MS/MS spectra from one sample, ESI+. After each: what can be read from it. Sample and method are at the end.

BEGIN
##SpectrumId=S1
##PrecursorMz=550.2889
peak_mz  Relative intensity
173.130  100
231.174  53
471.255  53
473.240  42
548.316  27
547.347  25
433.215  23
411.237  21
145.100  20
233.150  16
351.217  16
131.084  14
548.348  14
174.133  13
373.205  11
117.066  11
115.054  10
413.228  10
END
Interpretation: Ion formula probably C25H44NO12+. A better scan would help confirm this. RT 309 s.

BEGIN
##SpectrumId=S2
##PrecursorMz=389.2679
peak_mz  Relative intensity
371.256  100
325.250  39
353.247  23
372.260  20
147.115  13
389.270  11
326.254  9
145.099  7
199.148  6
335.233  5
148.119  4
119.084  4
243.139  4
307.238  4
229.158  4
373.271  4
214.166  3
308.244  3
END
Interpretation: Composition C24H37O4+; not identified further. A better scan would help confirm this. (p = 0.97). RT 310 s.
Peak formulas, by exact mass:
199.148 = C15H19+
325.250 = C23H33O+ loss of CH2O2 + H2O
353.247 = C24H33O2+ loss of 2 H2O
371.256 = C24H35O3+ loss of H2O
389.270 = precursor
Possible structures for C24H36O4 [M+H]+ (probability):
3,12-Diketocholanic acid, CC(CCC(=O)O)C1CCC2C3CCC4CC(=O)CCC4(C)C3CC(=O)C12C (21%)
not listed (79%)

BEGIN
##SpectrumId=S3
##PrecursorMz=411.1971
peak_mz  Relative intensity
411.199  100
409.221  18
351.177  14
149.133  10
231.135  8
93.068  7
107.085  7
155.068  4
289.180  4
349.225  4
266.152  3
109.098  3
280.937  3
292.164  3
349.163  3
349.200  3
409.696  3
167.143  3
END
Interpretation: Likely formula C19H32O8 ([M+Na]+, ion C19H32NaO8+). Class: Carboxylic acids and derivatives. A better scan would help confirm this. (p = 0.89). RT 311 s.
Peak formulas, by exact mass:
107.085 = C8H11+
149.133 = C11H17+
155.068 = C6H12NaO3+
167.143 = C11H19O+
231.135 = C13H20NaO2+
266.152 = C15H22O4+•
289.180 = C18H25O3+
351.177 = C17H28NaO6+ loss of C2H4O2
411.199 = precursor

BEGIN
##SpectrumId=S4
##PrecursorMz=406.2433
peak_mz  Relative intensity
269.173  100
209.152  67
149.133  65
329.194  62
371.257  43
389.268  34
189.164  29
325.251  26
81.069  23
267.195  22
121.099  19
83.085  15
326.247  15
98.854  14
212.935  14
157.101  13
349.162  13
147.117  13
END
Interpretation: Ion formula probably C19H36NO8+. (p = 0.65). RT 312 s.
Peak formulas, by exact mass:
81.069 = C6H9+
83.085 = C6H11+
147.117 = C11H15+
149.133 = C11H17+
157.101 = C12H13+
189.164 = C14H21+
209.152 = C13H21O2+
267.195 = C16H27O3+
269.173 = C15H25O4+
329.194 = C17H29O6+ loss of C2H7NO2
Possible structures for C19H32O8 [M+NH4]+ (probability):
Ascleposide E, CC(=O)CCC1C2(C)COC1(C)CC(OC1OC(CO)C(O)C(O)C1O)C2 (19%)
CC(=O)CCC1=C(C)C(OC2OC(CO)C(O)C(O)C2O)C(O)CC1(C)C (4%)
Rehmaionoside C, CC(=O)C=CC1(O)C(C)(C)CCCC1(C)OC1OC(CO)C(O)C(O)C1O (4%)
not listed (73%)

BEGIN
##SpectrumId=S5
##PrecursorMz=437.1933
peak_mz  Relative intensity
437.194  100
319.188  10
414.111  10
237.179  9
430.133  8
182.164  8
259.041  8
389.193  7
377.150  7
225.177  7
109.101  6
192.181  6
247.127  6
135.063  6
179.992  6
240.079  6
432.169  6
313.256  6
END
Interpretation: Ion formula probably C24H30NaO6+. A better scan would help confirm this. RT 312 s.

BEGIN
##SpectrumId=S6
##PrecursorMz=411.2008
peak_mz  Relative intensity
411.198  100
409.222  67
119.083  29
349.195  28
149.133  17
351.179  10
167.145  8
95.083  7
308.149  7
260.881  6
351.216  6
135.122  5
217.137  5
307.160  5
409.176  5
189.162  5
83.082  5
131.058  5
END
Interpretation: Ion formula probably C19H32NaO8+. A better scan would help confirm this. RT 313 s.

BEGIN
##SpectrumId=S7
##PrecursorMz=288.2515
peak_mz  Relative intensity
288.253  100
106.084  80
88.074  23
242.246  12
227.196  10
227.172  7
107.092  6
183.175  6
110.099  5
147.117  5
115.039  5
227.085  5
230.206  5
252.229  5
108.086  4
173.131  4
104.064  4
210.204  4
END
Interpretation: Composition C16H34NO3+; not identified further. A better scan would help confirm this. Some main peaks are unassigned, so the spectrum may be mixed. RT 314 s.

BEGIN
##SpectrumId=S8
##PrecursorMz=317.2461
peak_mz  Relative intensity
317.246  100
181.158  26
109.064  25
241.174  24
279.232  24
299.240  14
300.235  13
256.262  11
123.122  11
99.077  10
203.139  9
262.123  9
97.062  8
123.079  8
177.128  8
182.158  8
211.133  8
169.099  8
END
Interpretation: Ion formula probably C21H33O2+. RT 314 s.

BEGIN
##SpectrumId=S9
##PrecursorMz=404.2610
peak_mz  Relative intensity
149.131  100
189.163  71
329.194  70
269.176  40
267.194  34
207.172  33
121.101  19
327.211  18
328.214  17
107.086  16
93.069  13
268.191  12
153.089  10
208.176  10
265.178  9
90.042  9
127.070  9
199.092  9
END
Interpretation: Low-mass fragments fit 121.101 C9H13+, 107.086 C8H11+, 93.069 C7H9+. No confident formula. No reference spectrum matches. RT 315 s.

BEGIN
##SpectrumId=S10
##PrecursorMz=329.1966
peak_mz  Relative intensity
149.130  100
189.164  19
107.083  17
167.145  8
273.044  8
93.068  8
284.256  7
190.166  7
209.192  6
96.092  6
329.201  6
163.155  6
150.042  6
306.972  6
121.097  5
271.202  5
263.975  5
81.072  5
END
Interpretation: Composition C17H29O6+; not identified further. A better scan would help confirm this. Some main peaks are unassigned, so the spectrum may be mixed. RT 315 s.

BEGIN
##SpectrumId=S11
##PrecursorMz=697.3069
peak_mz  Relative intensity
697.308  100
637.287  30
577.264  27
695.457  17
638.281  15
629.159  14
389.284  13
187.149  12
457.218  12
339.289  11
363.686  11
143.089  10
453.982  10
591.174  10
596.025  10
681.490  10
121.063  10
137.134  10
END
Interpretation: Losses from the precursor: C2H4O2 to 637.287. No confident formula. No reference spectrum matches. RT 316 s.

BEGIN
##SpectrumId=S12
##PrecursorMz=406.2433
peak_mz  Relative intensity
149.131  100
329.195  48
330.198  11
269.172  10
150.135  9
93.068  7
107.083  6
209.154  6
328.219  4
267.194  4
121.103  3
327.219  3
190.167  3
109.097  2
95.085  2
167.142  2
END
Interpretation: Ion formula probably C19H36NO8+. A better scan would help confirm this. Some main peaks are unassigned, so the spectrum may be mixed. RT 317 s.

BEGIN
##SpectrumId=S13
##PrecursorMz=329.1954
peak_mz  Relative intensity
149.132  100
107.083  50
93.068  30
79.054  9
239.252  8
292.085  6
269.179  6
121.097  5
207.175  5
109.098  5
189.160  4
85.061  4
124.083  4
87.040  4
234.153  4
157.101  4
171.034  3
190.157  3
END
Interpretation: Likely formula C17H28O6 ([M+H]+, ion C17H29O6+). A better scan would help confirm this. (p = 0.88). RT 317 s.
Peak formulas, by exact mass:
79.054 = C6H7+
149.132 = C11H17+
207.175 = C14H23O+

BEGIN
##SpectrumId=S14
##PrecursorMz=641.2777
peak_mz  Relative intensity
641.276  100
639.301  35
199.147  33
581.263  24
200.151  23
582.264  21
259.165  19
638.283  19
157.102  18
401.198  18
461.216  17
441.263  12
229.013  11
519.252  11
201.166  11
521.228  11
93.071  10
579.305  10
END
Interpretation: Ion formula probably C29H46NaO14+. A better scan would help confirm this. RT 317 s.

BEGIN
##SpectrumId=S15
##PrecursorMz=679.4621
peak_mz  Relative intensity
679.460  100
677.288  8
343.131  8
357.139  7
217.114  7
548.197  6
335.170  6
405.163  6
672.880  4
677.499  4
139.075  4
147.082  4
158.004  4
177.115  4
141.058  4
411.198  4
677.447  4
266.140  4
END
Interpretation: Ion formula probably C33H68NaO12+. This ion alone may not settle the call. RT 317 s.

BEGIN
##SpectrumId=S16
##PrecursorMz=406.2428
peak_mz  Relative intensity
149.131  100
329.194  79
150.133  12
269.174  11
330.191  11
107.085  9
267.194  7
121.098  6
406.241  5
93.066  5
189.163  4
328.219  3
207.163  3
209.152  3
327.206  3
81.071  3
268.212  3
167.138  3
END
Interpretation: Ion formula probably C19H36NO8+. A better scan would help confirm this. Some main peaks are unassigned, so the spectrum may be mixed. RT 318 s.

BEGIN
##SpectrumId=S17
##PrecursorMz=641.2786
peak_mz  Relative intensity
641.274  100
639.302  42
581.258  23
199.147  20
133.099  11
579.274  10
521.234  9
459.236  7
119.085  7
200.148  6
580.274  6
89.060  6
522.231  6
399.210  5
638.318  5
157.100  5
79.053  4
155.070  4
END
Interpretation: Ion formula probably C29H46NaO14+. A better scan would help confirm this. (p = 0.69). RT 318 s.
Peak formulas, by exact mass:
89.060 = C4H9O2+
119.085 = C9H11+
155.070 = C8H11O3+
199.147 = C15H19+
522.231 = C23H38O13+•
579.274 = C28H44NaO11+ loss of CH2O3
580.274 = C26H44O14+•
641.274 = precursor

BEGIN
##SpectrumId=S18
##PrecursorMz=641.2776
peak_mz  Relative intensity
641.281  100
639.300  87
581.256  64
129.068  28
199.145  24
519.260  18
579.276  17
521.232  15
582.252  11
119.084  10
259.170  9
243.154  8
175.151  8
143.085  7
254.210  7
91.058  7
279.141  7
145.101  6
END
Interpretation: Ion formula probably C29H46NaO14+. A better scan would help confirm this. (p = 0.69). RT 319 s.
Peak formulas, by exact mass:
143.085 = C11H11+
145.101 = C11H13+
259.170 = C17H23O2+
519.260 = C28H39O9+
521.232 = C25H38NaO10+
579.276 = C28H44NaO11+ loss of CH2O3
581.256 = C27H42NaO12+ loss of C2H4O2
641.281 = precursor

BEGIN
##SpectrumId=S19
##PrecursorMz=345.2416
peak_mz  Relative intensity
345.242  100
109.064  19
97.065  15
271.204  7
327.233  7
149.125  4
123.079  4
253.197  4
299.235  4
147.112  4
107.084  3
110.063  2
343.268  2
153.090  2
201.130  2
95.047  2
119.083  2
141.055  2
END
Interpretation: Likely formula C22H32O3 ([M+H]+, ion C22H33O3+). Class: Steroids and steroid derivatives. (p = 0.79). RT 320 s.
Peak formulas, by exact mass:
97.065 = C6H9O+
109.064 = C7H9O+
141.055 = C7H9O3+
153.090 = C9H13O2+
271.204 = C19H27O+ loss of C3H6O2
299.235 = C21H31O+ loss of CH2O2
327.233 = C22H31O2+ loss of H2O
345.242 = precursor
Possible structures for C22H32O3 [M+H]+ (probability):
3-oxo-23,24-bisnor-4-cholenoate, CC(C(=O)O)C1CCC2C3CCC4=CC(=O)CCC4(C)C3CCC12C (12%)
Testosterone propionate, CCC(=O)OC1CCC2C3CCC4=CC(=O)CCC4(C)C3CCC12C (11%)
17-Methoxyprogesterone, COC1(C(C)=O)CCC2C3CCC4=CC(=O)CCC4(C)C3CCC21C (4%)
not listed (73%)

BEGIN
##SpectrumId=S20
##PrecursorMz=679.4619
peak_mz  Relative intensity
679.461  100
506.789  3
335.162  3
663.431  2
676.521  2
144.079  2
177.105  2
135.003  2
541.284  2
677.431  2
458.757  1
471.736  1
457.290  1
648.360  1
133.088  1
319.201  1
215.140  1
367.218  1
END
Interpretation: Ion formula probably C33H68NaO12+. This ion alone may not settle the call. RT 320 s.

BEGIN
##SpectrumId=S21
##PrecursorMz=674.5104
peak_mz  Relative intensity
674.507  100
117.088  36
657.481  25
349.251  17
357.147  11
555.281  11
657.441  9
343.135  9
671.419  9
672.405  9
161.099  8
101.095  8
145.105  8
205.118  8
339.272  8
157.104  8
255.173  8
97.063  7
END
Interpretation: Losses from the precursor: NH3 to 657.481. No confident formula. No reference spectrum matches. RT 320 s.

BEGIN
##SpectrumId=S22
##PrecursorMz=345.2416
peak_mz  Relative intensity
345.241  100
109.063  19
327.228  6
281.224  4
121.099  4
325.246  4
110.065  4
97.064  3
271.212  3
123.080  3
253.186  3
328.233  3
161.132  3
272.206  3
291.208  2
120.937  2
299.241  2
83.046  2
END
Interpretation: Composition C22H33O3+; not identified further. RT 320 s.

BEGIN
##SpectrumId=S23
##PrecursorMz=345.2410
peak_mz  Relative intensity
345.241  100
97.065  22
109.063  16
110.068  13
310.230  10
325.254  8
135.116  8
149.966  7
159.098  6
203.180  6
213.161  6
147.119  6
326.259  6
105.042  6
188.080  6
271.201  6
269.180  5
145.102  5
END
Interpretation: Composition C22H33O3+; not identified further. A better scan would help confirm this. RT 322 s.

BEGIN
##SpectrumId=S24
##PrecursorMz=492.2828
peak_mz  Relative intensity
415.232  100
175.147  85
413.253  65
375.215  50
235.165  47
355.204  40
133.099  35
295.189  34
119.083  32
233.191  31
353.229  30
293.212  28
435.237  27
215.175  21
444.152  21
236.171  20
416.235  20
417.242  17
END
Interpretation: Ion formula probably C30H36F2N3O+. A better scan would help confirm this. RT 322 s.

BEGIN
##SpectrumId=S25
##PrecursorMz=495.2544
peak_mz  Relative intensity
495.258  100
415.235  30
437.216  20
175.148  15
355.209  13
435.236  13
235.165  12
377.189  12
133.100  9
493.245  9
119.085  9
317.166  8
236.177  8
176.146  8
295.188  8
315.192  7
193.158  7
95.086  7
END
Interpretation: Ion formula probably C24H40NaO9+. A better scan would help confirm this. RT 323 s.

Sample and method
Sample origin: Homo sapiens
Mass spectrometer: maXis impact HD
Preparation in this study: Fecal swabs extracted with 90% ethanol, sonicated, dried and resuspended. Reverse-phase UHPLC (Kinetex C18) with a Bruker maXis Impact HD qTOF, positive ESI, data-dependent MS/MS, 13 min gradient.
Material: stool (fecal swab)
Method: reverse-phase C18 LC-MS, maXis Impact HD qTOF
Extract: 90% ethanol-water
Title: American Gut Phase 1 - Metabolomics
